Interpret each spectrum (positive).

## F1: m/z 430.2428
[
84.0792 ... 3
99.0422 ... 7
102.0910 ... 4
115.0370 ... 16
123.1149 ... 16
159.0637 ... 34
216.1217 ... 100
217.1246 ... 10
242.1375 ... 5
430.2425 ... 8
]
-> Likely COC(=O)CCC(=O)OCCN1C(C)(C)CC(OC(=O)CCC(=O)OC)CC1(C)C (C21H35NO8, [M+H]+). Class: Carboxylic acids and derivatives. (p = 0.78). Retention 178 s.
Ranked candidates for C21H35NO8 [M+H]+: 78% COC(=O)CCC(=O)OCCN1C(C)(C)CC(OC(=O)CCC(=O)OC)CC1(C)C | 22% other
Peak assignments: 430.2425 precursor | 242.1375 C12H20NO4+ | 216.1217 C10H18NO4+ | 159.0637 C7H11O4+ from *CCOC(=O)CCC(=O)OC | 102.0910 C5H12NO+

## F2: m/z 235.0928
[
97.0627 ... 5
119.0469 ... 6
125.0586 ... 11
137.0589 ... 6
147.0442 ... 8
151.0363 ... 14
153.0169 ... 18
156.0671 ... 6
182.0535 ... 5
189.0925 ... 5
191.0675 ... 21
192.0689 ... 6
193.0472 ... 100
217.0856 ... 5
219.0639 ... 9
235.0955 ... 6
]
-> Likely formula C11H16O4 ([M+Na]+, ion C11H16NaO4+). Another ion of the same compound would help confirm this. (p = 0.88). Retention 180 s.
Peak assignments: 235.0955 precursor | 219.0639 C10H12NaO4+ (loss of CH4) | 193.0472 C8H10NaO4+ (loss of C3H6) | 191.0675 C9H12NaO3+ (loss of C2H4O) | 151.0363 C6H8NaO3+ (loss of C5H8O) | 147.0442 C9H7O2+ (loss of C2H9NaO2) | 137.0589 C8H9O2+ (loss of C3H7NaO2) | 125.0586 C7H9O2+ | 119.0469 C6H8NaO+ | 97.0627 C4H10NaO+

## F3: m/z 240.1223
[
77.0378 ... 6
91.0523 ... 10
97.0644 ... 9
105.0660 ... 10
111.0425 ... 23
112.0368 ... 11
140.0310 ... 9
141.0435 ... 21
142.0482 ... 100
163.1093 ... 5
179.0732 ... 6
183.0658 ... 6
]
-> Tentatively Dihydroisoflavipucine, Cc1cc2c(c(=O)[nH]1)OC(C(O)CC(C)C)O2 (C12H17NO4, [M+H]+). Class: Pyridines and derivatives. (p = 0.61). Retention 193 s.
Ranked candidates for C12H17NO4 [M+H]+: 61% Dihydroisoflavipucine, Cc1cc2c(c(=O)[nH]1)OC(C(O)CC(C)C)O2 | 39% other
Peak assignments: 183.0658 C9H11O4+ (loss of C3H7N) | 142.0482 C6H8NO3+ (loss of C6H10O) | 111.0425 C6H7O2+ | 97.0644 C6H9O+ | 77.0378 C6H5+

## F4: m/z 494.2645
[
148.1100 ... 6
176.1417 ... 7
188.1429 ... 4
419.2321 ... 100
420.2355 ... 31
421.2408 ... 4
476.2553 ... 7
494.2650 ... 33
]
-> Tentatively Paraherquamide, CN1C(=O)C23CC4C1(CN2CCC3(C)O)CC1(C(O)=Nc2c1ccc1c2OC=CC(C)(C)O1)C4(C)C (C28H35N3O5, [M+H]+). Class: Azaspirodecane derivatives. (p = 0.59). Retention 195 s.
Ranked candidates for C28H35N3O5 [M+H]+: 59% Paraherquamide, CN1C(=O)C23CC4C1(CN2CCC3(C)O)CC1(C(O)=Nc2c1ccc1c2OC=CC(C)(C)O1)C4(C)C | 7% CN1C(=O)C23CCCCN2C(O)C12CC1(C(=O)Nc4c1ccc1c4OC=CC(C)(C)O1)C(C)(C)C2C3 | 5% Mangrovamide B, CC1CC23CC4C(CC5(C(=O)Nc6c5ccc5c6C(=O)CC(C)(C)O5)C4(C)C)(C[N+]2([O-])C1)N(C)C3=O | 4% Mangrovamide E, CC1CN2C(O)C34CC5(C(=O)Nc6c5ccc5c6C(=O)CC(C)(C)O5)C(C)(C)C3CC2(C1)C(=O)N4C | 25% other
Peak assignments: 494.2650 precursor | 476.2553 C28H34N3O4+ (loss of H2O) | 419.2321 C26H31N2O3+ (loss of C2H5NO2) | 188.1429 C13H18N+ | 176.1417 C12H18N+

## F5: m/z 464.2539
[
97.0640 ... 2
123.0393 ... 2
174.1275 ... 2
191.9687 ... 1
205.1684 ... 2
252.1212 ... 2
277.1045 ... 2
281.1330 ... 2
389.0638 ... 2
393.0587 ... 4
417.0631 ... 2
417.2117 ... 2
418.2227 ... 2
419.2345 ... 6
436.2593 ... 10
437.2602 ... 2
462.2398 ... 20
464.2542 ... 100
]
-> The ion is C27H34N3O4+. This scan alone may not settle the call. Retention 197 s.

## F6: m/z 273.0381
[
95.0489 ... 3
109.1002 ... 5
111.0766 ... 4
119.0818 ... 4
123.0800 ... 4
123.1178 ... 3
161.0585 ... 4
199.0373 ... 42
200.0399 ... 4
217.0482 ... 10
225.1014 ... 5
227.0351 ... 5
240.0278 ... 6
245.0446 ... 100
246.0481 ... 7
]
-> Ion formula probably C14H9O6+. (p = 0.86). Retention 198 s.
Peak assignments: 245.0446 C13H9O5+ (loss of CO) | 227.0351 C13H7O4+ (loss of CH2O2) | 217.0482 C12H9O4+ (loss of C2O2) | 199.0373 C12H7O3+ (loss of C2H2O3)

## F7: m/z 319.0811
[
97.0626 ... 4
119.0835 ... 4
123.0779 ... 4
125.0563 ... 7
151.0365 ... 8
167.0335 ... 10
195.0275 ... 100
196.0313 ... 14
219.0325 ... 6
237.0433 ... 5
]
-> No formula scored well. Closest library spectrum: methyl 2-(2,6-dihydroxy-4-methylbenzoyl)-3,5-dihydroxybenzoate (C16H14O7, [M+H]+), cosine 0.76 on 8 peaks; too weak to name it. Retention 201 s.

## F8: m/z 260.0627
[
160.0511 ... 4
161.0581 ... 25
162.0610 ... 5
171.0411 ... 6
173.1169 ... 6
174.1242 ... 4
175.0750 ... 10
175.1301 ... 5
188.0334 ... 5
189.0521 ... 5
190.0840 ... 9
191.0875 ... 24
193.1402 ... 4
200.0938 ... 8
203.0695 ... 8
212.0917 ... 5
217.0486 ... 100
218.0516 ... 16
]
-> Likely formula C14H10O5 ([M+H]+, ion C14H11O5+). What was isolated is the M+1 isotope of that ion. (p = 0.77). Retention 206 s.

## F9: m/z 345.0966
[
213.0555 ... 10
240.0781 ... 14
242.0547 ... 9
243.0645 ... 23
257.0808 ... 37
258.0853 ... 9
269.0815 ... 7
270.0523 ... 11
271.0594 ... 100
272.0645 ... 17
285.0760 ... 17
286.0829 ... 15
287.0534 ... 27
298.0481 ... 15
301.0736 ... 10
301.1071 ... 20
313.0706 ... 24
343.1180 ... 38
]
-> Likely Trypacidin, COC(=O)C1=CC(=O)C=C(OC)C12Oc1cc(C)cc(OC)c1C2=O (C18H16O7, [M+H]+). (p = 0.81). Retention 242 s.
Ranked candidates for C18H16O7 [M+H]+: 81% Trypacidin, COC(=O)C1=CC(=O)C=C(OC)C12Oc1cc(C)cc(OC)c1C2=O | 19% other
Peak assignments: 313.0706 C17H13O6+ (loss of CH4O) | 301.1071 C17H17O5+ (loss of CO2) | 287.0534 C15H11O6+ (loss of C3H6O) | 285.0760 C16H13O5+ from *C1=CC(=O)C=C(OC)C12Oc1cc(C)cc(OC)c1C2=O | 271.0594 C15H11O5+ (loss of C3H6O2) | 269.0815 C16H13O4+ (loss of C2H4O3) | 257.0808 C15H13O4+ (loss of C3H4O3) | 243.0645 C14H11O4+ | 213.0555 C13H9O3+

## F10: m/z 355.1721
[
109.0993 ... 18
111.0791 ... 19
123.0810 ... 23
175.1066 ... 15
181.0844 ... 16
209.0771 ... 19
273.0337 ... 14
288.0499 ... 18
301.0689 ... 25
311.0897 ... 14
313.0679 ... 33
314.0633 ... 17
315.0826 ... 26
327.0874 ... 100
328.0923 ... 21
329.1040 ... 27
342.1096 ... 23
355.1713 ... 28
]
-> Ion formula probably C16H28NaO7+. Another ion of the same compound would help confirm this. Much of the strong signal is not assigned to this ion. Retention 259 s.

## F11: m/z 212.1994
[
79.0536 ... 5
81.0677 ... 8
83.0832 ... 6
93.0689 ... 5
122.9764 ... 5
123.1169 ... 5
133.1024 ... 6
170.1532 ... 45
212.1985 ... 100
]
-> Likely formula C13H25NO ([M+H]+, ion C13H26NO+). (p = 0.70). Retention 262 s.
Ranked candidates for C13H25NO [M+H]+: 33% N-Ethyl-4-menthane-3-carboxamide, CCNC(=O)C1CC(C)CCC1C(C)C | 67% other
Peak assignments: 212.1985 precursor | 170.1532 C10H20NO+ (loss of C3H6) | 123.1169 C9H15+ (loss of C4H11NO) | 93.0689 C7H9+ | 79.0536 C6H7+

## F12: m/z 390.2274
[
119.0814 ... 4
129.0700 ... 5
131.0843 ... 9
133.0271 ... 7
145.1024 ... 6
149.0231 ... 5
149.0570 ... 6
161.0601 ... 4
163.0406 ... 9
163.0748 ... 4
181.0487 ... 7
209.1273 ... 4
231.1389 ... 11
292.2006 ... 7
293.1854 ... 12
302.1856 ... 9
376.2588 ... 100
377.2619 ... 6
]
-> Ion formula probably C22H32NO5+. Much of the strong signal is not assigned to this ion. Retention 267 s.

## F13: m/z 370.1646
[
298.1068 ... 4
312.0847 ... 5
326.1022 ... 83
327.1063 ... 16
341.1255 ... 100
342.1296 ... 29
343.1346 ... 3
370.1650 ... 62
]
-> Likely formula C21H23NO5 ([M+H]+, ion C21H24NO5+). (p = 0.72). Retention 290 s.
Peak assignments: 370.1650 precursor | 326.1022 C18H16NO5+ (loss of C3H8) | 312.0847 C17H14NO5+ (loss of C4H10)

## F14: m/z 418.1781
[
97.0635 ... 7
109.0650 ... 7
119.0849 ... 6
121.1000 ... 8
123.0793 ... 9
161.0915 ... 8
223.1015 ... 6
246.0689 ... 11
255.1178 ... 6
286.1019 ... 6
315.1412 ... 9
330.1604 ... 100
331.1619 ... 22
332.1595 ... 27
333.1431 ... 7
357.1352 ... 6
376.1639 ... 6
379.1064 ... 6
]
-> By mass alone: 119.0849 C9H11+. Tentative formulas, best first: C21H28N3O4S+, score 0.11. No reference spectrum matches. Retention 297 s.

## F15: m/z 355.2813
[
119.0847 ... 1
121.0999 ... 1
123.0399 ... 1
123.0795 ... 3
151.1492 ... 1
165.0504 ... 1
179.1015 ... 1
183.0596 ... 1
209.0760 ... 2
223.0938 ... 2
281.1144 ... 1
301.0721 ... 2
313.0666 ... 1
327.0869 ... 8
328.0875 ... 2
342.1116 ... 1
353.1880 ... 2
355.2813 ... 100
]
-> The ion is C21H39O4+. This scan alone may not settle the call. Retention 349 s.

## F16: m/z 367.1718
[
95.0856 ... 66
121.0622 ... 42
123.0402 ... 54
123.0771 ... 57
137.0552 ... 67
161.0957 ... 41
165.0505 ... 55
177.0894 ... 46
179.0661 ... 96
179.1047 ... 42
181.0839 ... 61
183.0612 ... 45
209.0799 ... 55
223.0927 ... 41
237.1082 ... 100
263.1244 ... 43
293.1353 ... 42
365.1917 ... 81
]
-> Ion formula probably C19H23N6S+. Much of the strong signal is not assigned to this ion. Retention 367 s.

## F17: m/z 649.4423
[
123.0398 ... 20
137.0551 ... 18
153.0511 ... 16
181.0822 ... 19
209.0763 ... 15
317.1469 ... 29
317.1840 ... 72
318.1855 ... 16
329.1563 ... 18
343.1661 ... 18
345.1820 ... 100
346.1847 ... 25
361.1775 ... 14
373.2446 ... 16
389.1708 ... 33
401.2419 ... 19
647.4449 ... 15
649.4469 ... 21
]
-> Tentative formulas, best first: C36H61N2O8+, score 0.10. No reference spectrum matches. Retention 377 s.

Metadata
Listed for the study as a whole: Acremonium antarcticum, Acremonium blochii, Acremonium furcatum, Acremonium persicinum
Instrument: impact HD
Preparation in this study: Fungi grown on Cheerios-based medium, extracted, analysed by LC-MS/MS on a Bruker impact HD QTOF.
Method: LC-MS/MS, Bruker impact HD
Medium: Cheerios-based medium
Title: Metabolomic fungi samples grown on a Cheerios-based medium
Keywords: Metabolomic, fungi, Microbes, Cheerios
